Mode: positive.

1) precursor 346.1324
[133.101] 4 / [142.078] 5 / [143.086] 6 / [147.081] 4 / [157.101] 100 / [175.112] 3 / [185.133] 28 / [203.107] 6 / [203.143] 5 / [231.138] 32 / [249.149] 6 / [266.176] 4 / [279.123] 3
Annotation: Ion formula probably C15H24NO6S+. It comes off at 412 s.
Peak formulas, by exact mass: 143.086: C11H11+ | 147.081: C10H11O+ | 157.101: C12H13+ | 185.133: C14H17+ | 203.107: C13H15O2+ | 203.143: C14H19O+ | 249.149: C15H21O3+ (loss of H3NO3S)

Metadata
Source given for the study: environmental samples
Mass spectrometer: Q Exactive
Study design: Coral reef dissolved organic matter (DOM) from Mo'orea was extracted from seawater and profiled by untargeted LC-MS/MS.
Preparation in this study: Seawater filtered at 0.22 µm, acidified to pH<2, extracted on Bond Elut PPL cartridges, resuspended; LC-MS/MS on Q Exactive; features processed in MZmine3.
Setting: coral reef, Mo'orea
Method: Q Exactive LC-MS/MS, PPL extract
Material: seawater DOM (PPL extract)
Study: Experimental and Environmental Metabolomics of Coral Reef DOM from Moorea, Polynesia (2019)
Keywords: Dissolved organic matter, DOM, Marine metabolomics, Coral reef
